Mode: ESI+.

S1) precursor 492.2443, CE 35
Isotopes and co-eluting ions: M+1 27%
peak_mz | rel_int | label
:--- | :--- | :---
86.0960 | 629 | C5H12N+
89.0592 | 1204 | C4H9O2+
133.0855 | 723 | C6H13O3+
136.0751 | 10000 | C8H10NO+
177.1111 | 307 | 
178.0866 | 314 | 
188.0697 | 448 | C11H10NO2+
197.1276 | 787 | C10H17N2O2+
205.0964 | 494 | C11H13N2O2+
223.1068 | 1735 | C11H15N2O3+
225.1227 | 722 | C11H17N2O3+
270.9271 | 308 | 
280.0276 | 340 | 
312.1546 | 1097 | C14H22N3O5+
429.2121 | 1321 | C22H29N4O5+
447.2231 | 800 | 
457.2076 | 838 | 
475.2177 | 488 | 
Interpretation: Likely formula C23H33N5O7 ([M+H]+, ion C23H34N5O7+). Class: Polypeptides. Estimated probability 0.87. It comes off at 4.8 min.
Candidates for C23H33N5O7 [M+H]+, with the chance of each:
  CC(C)CC(NC(=O)C1CCC(=O)N1)C(=O)NC(CO)C(=O)NC(Cc1ccc(O)cc1)C(N)=O (in silico) 0.14
  none of these 0.86

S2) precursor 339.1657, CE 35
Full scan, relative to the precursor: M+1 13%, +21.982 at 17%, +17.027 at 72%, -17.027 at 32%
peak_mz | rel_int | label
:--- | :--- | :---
70.0649 | 5000 | C4H8N+
111.0911 | 5029 | C6H11N2+
115.1422 | 2661 | 
116.0700 | 9526 | C5H10NO2+
139.0859 | 10000 | C7H11N2O+
158.9123 | 2242 | 
160.1241 | 2292 | C12H16+•
167.0808 | 6567 | C8H11N2O2+
173.0913 | 8169 | C7H13N2O3+
223.0698 | 2277 | C10H11N2O4+
Interpretation: Likely formula C15H22N4O5 ([M+H]+, ion C15H23N4O5+). Estimated probability 0.73. It comes off at 4.8 min.

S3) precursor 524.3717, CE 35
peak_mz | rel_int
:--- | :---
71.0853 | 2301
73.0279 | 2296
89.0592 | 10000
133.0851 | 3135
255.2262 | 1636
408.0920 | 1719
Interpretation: No confident match or formula. The spectrum may be mixed. It comes off at 4.8 min.

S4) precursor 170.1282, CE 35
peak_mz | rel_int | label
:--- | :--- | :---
55.9166 | 1655 | 
55.9341 | 1642 | 
70.0648 | 3149 | C4H8N+
78.0975 | 1393 | 
86.0596 | 10000 | C4H8NO+
93.0569 | 1880 | C6H7N+•
97.0419 | 1328 | 
111.0548 | 2319 | C5H7N2O+
114.0429 | 1506 | 
114.9712 | 1635 | 
127.0721 | 4761 | 
170.1282 | 3691 | C8H16N3O+ (precursor)
Interpretation: Composition C8H16N3O+; not identified further. This scan alone may not settle the call. Estimated probability 0.91. The spectrum may be mixed. It comes off at 4.8 min.

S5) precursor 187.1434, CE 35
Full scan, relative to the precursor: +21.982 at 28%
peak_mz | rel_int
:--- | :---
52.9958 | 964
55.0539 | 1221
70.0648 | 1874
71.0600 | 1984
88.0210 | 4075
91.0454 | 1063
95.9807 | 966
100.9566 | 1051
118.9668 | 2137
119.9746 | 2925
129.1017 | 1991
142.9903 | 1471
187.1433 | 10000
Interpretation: Best ion formula, uncertain: C9H19N2O2+. This scan alone may not settle the call. It comes off at 4.9 min.

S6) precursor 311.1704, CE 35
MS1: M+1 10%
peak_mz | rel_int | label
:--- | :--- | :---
64.9425 | 2856 | 
70.9242 | 2128 | 
84.0439 | 4548 | C4H6NO+
86.0960 | 10000 | C5H12N+
87.0550 | 4595 | C3H7N2O+
118.8473 | 2705 | 
126.9924 | 2651 | 
197.1277 | 4363 | C10H17N2O2+
207.1121 | 2563 | C11H15N2O2+
311.1702 | 3616 | C14H23N4O4+ (precursor)
Interpretation: Composition C14H23N4O4+; not identified further. This scan alone may not settle the call. Estimated probability 0.97. It comes off at 4.8 min.

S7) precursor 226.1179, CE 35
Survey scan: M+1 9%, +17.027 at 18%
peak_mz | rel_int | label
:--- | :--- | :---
70.0647 | 10000 | C4H8N+
84.0437 | 501 | C4H6NO+
112.0752 | 1155 | C6H10NO+
209.9690 | 446 | 
226.1177 | 839 | C10H16N3O3+ (precursor)
Interpretation: Best ion formula, uncertain: C10H16N3O3+. Estimated probability 0.84. It comes off at 4.8 min.

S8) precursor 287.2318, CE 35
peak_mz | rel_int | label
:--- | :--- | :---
57.0696 | 1104 | C4H9+ (*CCCC)
64.9079 | 497 | 
127.1109 | 1339 | C8H15O+ (*C(=O)CCCCCCC)
184.1688 | 10000 | C11H22NO+ (*CCCNC(=O)CCCCCCC)
Interpretation: [M+H]+ of C15H30N2O3, probably carboxymethyl-dimethyl-[3-(octanoylamino)propyl]azanium, CCCCCCCC(=O)NCCC[N+](C)(C)CC(=O)[O-]. Class: Carboxylic acids and derivatives. Estimated probability 0.72. It comes off at 4.9 min.
Candidates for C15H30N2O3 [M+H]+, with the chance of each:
  carboxymethyl-dimethyl-[3-(octanoylamino)propyl]azanium, CCCCCCCC(=O)NCCC[N+](C)(C)CC(=O)[O-] 0.72
  none of these 0.28

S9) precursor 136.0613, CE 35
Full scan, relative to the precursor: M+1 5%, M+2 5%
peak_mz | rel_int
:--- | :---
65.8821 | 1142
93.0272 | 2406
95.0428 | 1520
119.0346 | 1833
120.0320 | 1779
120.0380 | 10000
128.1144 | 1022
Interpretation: Composition C5H6N5+; not identified further. Much of the strong signal is not assigned to this ion. It comes off at 4.8 min.

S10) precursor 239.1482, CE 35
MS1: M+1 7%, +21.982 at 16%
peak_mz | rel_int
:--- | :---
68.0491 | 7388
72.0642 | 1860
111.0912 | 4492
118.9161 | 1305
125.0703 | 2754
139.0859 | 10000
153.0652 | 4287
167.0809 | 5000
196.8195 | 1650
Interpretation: No confident match or formula. It comes off at 4.9 min.

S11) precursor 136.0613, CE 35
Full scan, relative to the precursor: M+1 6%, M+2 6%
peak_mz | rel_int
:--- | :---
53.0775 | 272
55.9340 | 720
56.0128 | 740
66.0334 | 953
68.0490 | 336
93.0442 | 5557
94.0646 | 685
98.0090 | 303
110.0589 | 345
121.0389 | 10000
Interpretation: Composition C5H6N5+; not identified further. It comes off at 4.9 min.

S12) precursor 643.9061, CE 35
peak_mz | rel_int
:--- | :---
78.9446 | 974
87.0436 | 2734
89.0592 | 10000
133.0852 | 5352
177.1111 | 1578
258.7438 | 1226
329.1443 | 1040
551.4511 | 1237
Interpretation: Unknown. The spectrum may be mixed. It comes off at 4.9 min.

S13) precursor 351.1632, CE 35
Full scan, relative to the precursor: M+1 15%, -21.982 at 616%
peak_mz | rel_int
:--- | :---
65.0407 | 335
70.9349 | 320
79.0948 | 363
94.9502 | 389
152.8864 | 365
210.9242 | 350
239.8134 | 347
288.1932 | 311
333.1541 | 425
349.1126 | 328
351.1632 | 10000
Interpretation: Composition C14H24N4NaO5+; not identified further. Another ion of the same compound would help confirm this. It comes off at 4.8 min.

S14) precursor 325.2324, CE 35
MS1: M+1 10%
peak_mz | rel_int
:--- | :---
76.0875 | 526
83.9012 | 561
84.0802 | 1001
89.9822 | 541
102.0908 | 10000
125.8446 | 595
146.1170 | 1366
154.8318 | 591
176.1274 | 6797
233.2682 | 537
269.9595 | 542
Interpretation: Candidate ion formulas, none certain: C14H33N2O6+ 0.09. It comes off at 4.8 min.

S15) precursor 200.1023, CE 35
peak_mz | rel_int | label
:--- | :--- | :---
53.0124 | 1914 | C2HN2+
54.9583 | 2021 | 
57.0695 | 4389 | C4H9+
60.0293 | 2211 | 
70.0647 | 10000 | C4H8N+
115.0860 | 8374 | C5H11N2O+
155.0806 | 2190 | C7H11N2O2+
182.0922 | 2640 | C8H12N3O2+
187.2395 | 1639 | 
Interpretation: Best ion formula, uncertain: C8H14N3O3+. Estimated probability 0.71. The spectrum may be mixed. It comes off at 4.8 min.
Candidates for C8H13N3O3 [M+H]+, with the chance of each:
  1-(2-formamidoacetyl)pyrrolidine-2-carboxamide, NC(=O)C1CCCN1C(=O)CNC=O 0.23
  none of these 0.77

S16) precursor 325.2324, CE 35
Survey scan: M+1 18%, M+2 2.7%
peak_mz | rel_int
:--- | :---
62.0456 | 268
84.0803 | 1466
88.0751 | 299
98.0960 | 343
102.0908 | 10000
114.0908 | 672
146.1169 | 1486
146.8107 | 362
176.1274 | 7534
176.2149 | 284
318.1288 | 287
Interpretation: Candidate ion formulas, none certain: C14H33N2O6+ 0.27. It comes off at 4.8 min.

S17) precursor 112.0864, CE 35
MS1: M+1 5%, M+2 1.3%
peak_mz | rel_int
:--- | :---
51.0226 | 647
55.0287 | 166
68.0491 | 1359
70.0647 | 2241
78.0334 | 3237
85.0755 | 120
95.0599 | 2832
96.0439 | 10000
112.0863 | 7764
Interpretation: Likely formula C5H9N3 ([M+H]+, ion C5H10N3+). It comes off at 4.8 min.

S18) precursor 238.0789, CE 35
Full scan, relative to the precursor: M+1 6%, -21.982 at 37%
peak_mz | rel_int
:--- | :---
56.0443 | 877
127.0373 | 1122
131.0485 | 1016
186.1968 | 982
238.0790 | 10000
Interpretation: Best ion formula, uncertain: C8H13N3NaO4+. Another ion of the same compound would help confirm this. It comes off at 4.8 min.

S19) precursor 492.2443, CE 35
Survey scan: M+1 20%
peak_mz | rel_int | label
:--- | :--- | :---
73.0280 | 459 | C3H5O2+
89.0593 | 1522 | C4H9O2+
118.0989 | 422 | 
119.1400 | 433 | 
133.0852 | 762 | C6H13O3+
136.0750 | 10000 | C8H10NO+
146.0735 | 445 | 
175.7998 | 424 | 
197.1273 | 1000 | C10H17N2O2+
223.1070 | 977 | C11H15N2O3+
225.1226 | 1257 | C11H17N2O3+
241.2034 | 450 | 
312.1544 | 594 | C14H22N3O5+
316.7946 | 591 | 
361.7948 | 430 | 
429.2122 | 1203 | C22H29N4O5+
447.2241 | 786 | 
457.2066 | 745 | C23H29N4O6+
Interpretation: Best ion formula, uncertain: C23H34N5O7+. Estimated probability 0.63. It comes off at 4.8 min.

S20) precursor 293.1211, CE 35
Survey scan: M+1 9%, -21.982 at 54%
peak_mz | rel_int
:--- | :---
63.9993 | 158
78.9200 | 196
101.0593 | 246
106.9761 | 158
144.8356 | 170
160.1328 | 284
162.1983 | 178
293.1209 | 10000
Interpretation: Best ion formula, uncertain: C11H18N4NaO4+. This scan alone may not settle the call. It comes off at 4.8 min.

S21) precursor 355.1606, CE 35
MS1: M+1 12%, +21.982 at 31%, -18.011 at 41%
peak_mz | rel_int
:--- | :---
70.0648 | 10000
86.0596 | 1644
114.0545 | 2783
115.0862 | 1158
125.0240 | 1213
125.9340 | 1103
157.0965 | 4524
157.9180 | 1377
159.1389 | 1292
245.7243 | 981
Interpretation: Unassigned. It comes off at 4.8 min.

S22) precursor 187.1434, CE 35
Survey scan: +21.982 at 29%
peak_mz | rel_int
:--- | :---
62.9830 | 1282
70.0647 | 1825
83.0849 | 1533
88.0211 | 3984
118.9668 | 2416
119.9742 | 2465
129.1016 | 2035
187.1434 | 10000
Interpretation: Likely formula C9H18N2O2 ([M+H]+, ion C9H19N2O2+). It comes off at 4.8 min.

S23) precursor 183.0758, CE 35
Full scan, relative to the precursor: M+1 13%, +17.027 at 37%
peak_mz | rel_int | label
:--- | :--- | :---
70.0647 | 10000 | C4H8N+
92.0285 | 668 | 
113.9630 | 1061 | 
123.0912 | 5254 | 
137.1062 | 909 | 
165.1015 | 3926 | 
Interpretation: Likely formula C8H10N2O3 ([M+H]+, ion C8H11N2O3+). Estimated probability 0.84. It comes off at 4.8 min.
Candidates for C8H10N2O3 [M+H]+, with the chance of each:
  2-[(2S)-pyrrolidin-2-yl]-1,3-oxazole-4-carboxylic acid, O=C(O)c1coc(C2CCCN2)n1 0.25
  none of these 0.75

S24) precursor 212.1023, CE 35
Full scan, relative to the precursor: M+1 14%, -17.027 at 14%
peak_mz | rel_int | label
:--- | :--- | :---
53.0300 | 938 | 
70.0648 | 10000 | C4H8N+
98.0596 | 7324 | C5H8NO+
110.0591 | 1262 | C6H8NO+
119.8456 | 1072 | 
144.1791 | 1222 | 
148.1063 | 1021 | 
155.0847 | 1477 | 
170.9321 | 1022 | 
195.0132 | 991 | 
197.1321 | 2371 | 
212.1019 | 1816 | C9H14N3O3+ (precursor)
Interpretation: Likely formula C9H13N3O3 ([M+H]+, ion C9H14N3O3+). This scan alone may not settle the call. Estimated probability 0.74. It comes off at 4.9 min.

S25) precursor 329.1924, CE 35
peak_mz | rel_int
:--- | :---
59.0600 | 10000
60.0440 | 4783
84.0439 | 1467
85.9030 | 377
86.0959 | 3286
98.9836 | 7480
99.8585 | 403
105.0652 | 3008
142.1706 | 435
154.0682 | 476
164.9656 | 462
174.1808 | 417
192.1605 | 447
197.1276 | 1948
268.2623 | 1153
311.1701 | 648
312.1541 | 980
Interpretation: Unknown. The spectrum may be mixed. It comes off at 4.8 min.

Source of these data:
Source: Homo sapiens
Instrument: Obitrap ID-X Tribrid
Study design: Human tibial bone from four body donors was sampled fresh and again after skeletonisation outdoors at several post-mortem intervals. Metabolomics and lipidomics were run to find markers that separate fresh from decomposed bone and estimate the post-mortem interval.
Time: 2-10 days (fresh, pre-placement)
Decomposition stage: Fresh
Method: HILIC, positive ESI, metabolomics
Clinical group: deceased body donor
Material: tibial bone
Title: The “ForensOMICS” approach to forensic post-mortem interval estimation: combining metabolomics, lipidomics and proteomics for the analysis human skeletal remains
